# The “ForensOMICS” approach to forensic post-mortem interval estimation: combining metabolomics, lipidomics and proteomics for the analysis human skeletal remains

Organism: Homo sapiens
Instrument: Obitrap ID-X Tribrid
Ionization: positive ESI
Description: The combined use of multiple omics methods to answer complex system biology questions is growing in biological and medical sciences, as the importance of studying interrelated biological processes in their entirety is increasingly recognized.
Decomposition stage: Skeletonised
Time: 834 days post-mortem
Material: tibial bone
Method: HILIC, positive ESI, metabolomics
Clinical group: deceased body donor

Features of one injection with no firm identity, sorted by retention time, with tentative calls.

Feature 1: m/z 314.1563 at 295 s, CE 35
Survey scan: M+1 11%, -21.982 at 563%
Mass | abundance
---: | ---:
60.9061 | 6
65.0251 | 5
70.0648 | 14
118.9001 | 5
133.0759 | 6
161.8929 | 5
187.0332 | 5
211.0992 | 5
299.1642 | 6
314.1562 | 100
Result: Best ion formula, uncertain: C13H25NNaO6+. Another ion of the same compound would help confirm this.

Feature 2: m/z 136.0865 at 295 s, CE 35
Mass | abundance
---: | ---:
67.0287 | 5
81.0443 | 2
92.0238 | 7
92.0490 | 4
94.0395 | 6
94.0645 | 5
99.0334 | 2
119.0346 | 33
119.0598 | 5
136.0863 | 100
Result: Ion C7H10N3+, likely [M+H]+ of C7H9N3; structure open. The spectrum may be mixed.

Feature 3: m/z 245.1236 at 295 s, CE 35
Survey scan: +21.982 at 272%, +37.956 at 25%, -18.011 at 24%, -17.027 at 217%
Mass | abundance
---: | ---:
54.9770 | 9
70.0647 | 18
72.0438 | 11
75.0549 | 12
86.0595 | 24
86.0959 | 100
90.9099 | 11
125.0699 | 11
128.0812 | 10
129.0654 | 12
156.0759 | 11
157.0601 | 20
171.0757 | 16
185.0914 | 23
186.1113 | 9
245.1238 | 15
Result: Ion C9H17N4O4+, likely [M+H]+ of C9H16N4O4; structure open.
Assigned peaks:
70.0647 = C4H8N+
72.0438 = C3H6NO+
75.0549 = C2H7N2O+
86.0595 = C4H8NO+
86.0959 = C5H12N+
125.0699 = C6H9N2O+
128.0812 = C5H10N3O+
129.0654 = C5H9N2O2+
156.0759 = C6H10N3O2+
157.0601 = C6H9N2O3+
171.0757 = C7H11N2O3+
185.0914 = C8H13N2O3+
245.1238 = precursor

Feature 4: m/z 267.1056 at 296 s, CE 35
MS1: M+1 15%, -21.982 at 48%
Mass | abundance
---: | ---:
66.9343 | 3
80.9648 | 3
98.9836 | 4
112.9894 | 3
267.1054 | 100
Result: Ion formula C9H16N4NaO4+; adduct and structure open. Another ion of the same compound would help confirm this.

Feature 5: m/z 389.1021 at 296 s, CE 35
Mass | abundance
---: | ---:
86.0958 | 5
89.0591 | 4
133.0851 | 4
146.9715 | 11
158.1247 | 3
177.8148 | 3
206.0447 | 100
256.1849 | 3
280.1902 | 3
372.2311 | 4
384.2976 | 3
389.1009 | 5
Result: Tentatively choline sulfate, C[N+](C)(C)CCOS(=O)(=O)[O-] (C5H13NO4S, [2M+Na]+). Another ion of the same compound would help confirm this.
Assigned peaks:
86.0958 = C5H12N+
89.0591 = C4H9O2+
133.0851 = C6H13O3+
389.1009 = precursor

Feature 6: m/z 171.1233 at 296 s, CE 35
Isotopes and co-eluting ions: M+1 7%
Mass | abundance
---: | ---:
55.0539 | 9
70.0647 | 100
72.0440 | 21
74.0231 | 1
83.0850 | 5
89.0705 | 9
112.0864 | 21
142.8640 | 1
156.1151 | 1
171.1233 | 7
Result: Ion C7H15N4O+, likely [M+H]+ of C7H14N4O; structure open.
Ranked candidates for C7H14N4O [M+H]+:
CC(=O)NC1CCCN1C(=N)N (in silico): 0.14
CC(=O)NCCC1CN=C(N)N1: 0.06
CNC(=O)C1CCCN1C(=N)N (in silico): 0.03
N=C(N)N1CCCC1CC(N)=O (in silico): 0.03
not listed: 0.74
Assigned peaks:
55.0539 = C4H7+
70.0647 = C4H8N+
72.0440 = C3H6NO+
89.0705 = C3H9N2O+
112.0864 = C5H10N3+
171.1233 = precursor

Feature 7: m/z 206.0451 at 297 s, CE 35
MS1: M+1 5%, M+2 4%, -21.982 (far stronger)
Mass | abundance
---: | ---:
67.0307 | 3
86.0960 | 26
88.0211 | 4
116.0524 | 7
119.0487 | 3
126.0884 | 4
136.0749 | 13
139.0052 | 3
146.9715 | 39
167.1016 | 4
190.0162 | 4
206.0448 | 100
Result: [M+Na]+ of C5H13NO4S, probably choline sulfate, C[N+](C)(C)CCOS(=O)(=O)[O-]. Likely class: Organic sulfuric acids and derivatives.
Ranked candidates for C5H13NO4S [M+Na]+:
choline sulfate, C[N+](C)(C)CCOS(=O)(=O)[O-]: 0.77
not listed: 0.23
Assigned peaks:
86.0960 = C5H12N+
88.0211 = C3H6NS+
126.0884 = C5H13NNaO+ (*OCC[N+](C)(C)C)
139.0052 = C3H7O4S+
146.9715 = C2H4NaO4S+
206.0448 = precursor

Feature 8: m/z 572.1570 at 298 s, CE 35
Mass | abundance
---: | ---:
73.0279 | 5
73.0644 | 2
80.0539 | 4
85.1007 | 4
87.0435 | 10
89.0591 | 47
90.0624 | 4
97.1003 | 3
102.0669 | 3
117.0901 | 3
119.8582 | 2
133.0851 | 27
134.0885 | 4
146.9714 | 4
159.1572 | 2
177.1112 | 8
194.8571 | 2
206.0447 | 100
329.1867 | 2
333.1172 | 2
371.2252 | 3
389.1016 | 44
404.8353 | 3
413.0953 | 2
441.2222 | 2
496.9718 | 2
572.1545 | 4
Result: Formula: undetermined. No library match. The spectrum may be mixed.

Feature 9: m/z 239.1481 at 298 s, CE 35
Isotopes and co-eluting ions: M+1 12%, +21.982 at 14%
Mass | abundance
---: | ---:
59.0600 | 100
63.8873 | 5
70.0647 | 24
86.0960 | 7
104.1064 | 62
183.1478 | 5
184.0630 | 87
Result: Formula: undetermined. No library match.

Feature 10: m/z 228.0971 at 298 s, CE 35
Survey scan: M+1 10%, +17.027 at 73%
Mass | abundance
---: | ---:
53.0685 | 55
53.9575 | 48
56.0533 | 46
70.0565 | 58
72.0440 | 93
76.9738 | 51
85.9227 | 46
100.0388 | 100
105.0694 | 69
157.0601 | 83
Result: Best ion formula, uncertain: C9H14N3O4+.
Assigned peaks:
72.0440 = C3H6NO+
100.0388 = C4H6NO2+
105.0694 = C8H9+
157.0601 = C6H9N2O3+

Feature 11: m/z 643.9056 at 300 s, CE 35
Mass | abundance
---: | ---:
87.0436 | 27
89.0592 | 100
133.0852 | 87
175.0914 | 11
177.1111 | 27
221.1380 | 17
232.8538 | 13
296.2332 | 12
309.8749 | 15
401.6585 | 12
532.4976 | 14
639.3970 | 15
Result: Formula: undetermined. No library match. The spectrum may be mixed.

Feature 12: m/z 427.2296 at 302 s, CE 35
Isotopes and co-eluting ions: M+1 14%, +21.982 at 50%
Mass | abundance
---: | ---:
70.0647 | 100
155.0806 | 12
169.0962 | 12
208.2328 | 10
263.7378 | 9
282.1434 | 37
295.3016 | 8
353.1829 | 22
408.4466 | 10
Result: Ion C18H31N6O6+, likely [M+H]+ of C18H30N6O6; structure open.
Ranked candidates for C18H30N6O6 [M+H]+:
CC(NC(=O)C1CCCN1C(=O)C1CCCN1C(=O)C(N)CO)C(=O)NCC(N)=O (in silico): 0.13
not listed: 0.87
Assigned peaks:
70.0647 = C4H8N+
155.0806 = C7H11N2O2+
169.0962 = C8H13N2O2+
282.1434 = C13H20N3O4+

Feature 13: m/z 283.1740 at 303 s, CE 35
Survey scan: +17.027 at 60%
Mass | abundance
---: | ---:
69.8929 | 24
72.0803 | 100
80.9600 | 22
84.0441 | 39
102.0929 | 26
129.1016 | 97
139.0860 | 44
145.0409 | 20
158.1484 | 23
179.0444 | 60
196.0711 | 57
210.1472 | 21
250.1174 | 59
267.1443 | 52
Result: Formula: undetermined. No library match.

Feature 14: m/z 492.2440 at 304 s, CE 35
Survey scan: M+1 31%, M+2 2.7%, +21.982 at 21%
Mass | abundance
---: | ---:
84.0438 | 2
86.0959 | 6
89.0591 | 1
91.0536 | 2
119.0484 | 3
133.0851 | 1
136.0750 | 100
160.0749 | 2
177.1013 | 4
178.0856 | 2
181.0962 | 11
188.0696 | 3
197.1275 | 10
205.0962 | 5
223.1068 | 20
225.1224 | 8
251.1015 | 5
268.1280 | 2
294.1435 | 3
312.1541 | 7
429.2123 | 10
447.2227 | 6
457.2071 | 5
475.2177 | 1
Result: Ion C23H34N5O7+, likely [M+H]+ of C23H33N5O7; structure open. Likely class: Polypeptides.
Ranked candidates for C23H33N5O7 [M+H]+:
CC(C)CC(NC(=O)C1CCC(=O)N1)C(=O)NC(CO)C(=O)NC(Cc1ccc(O)cc1)C(N)=O (in silico): 0.14
not listed: 0.86
Assigned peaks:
86.0959 = C5H12N+
136.0750 = C8H10NO+
181.0962 = C9H13N2O2+
197.1275 = C10H17N2O2+
205.0962 = C11H13N2O2+
223.1068 = C11H15N2O3+
225.1224 = C11H17N2O3+
251.1015 = C12H15N2O4+
312.1541 = C14H22N3O5+
429.2123 = C22H29N4O5+
447.2227 = C22H31N4O6+
457.2071 = C23H29N4O6+

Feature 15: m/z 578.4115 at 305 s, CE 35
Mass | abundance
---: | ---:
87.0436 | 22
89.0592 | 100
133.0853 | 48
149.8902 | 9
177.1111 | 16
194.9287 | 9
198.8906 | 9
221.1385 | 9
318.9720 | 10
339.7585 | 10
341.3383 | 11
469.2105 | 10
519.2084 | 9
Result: Formula: undetermined. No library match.

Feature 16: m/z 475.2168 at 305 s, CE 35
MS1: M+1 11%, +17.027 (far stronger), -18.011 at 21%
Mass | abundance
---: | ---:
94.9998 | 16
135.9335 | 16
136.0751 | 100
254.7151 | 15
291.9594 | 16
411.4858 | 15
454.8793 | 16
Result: Best ion formula, uncertain: C23H31N4O7+. This scan alone may not settle the call.
Assigned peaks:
94.9998 = C4HNO2+•
136.0751 = C8H10NO+

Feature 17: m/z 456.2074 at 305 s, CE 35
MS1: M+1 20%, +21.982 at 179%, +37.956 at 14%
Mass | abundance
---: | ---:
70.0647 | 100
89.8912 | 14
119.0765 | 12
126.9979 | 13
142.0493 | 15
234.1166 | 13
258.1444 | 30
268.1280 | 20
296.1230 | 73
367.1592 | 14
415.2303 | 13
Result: Formula: undetermined. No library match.

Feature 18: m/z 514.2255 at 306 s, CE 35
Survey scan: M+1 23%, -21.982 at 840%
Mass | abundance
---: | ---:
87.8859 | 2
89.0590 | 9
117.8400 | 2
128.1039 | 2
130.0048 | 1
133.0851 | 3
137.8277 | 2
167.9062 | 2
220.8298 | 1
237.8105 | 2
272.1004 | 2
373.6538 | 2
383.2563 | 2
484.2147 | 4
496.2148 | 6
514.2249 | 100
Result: Best ion formula, uncertain: C23H33N5NaO7+. This scan alone may not settle the call.
Assigned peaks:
89.0590 = C4H9O2+
133.0851 = C6H13O3+
272.1004 = C14H17NaO4+•
484.2147 = C22H31N5NaO6+
496.2148 = C23H31N5NaO6+
514.2249 = precursor

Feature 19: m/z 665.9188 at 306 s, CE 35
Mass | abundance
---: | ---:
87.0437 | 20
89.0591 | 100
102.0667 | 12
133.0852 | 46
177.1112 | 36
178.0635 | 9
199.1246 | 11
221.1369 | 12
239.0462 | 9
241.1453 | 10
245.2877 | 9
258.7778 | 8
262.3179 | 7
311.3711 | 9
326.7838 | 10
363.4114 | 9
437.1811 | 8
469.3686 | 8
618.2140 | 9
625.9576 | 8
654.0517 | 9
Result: Formula: undetermined. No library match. The spectrum may be mixed.
